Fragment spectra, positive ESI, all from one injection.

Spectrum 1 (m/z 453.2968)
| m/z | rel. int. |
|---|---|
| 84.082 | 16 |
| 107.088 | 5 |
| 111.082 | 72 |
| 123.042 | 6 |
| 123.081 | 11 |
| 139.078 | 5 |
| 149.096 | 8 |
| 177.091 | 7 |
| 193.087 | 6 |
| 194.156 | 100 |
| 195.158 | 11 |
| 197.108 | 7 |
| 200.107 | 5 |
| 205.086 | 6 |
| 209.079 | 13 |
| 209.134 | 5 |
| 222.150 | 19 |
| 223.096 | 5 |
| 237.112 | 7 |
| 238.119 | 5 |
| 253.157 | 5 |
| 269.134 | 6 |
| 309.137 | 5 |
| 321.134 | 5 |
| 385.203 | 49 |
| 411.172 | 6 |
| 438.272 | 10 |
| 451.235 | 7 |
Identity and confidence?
Fragments with one fitting formula: 111.082 C7H11O+, 84.082 C5H10N+. Formula: undetermined. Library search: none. RT 237 s.

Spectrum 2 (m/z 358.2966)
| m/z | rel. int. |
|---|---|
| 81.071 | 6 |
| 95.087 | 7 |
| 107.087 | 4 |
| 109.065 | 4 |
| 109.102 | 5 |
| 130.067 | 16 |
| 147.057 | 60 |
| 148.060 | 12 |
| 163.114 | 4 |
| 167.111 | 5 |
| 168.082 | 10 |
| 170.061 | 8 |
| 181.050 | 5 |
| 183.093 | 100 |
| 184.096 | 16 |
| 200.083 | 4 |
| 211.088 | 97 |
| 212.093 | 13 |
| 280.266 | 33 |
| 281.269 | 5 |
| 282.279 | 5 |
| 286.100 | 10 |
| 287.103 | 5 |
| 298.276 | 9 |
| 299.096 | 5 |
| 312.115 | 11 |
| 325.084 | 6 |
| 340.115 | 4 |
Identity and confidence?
Fragments with one fitting formula: 130.067 C9H8N+, 95.087 C7H11+, 81.071 C6H9+. Formula: undetermined. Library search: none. RT 238 s.

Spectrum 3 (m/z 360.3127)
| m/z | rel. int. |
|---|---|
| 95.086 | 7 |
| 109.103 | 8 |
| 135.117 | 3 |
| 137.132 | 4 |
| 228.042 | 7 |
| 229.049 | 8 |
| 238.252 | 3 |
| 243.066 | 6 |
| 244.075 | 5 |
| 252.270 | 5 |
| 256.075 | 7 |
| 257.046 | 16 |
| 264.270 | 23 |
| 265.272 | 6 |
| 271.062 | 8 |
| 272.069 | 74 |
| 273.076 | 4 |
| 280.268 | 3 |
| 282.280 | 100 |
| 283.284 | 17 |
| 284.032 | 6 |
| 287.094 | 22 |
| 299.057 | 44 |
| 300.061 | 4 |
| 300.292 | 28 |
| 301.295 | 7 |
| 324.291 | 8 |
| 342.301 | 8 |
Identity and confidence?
Tentatively the lipid Cer 20:0;O3 (C20H41NO4, [M+H]+). RT 243 s.

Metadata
Listed for the study as a whole: Acremonium antarcticum, Acremonium blochii, Acremonium furcatum, Acremonium persicinum
Instrument: impact HD
Preparation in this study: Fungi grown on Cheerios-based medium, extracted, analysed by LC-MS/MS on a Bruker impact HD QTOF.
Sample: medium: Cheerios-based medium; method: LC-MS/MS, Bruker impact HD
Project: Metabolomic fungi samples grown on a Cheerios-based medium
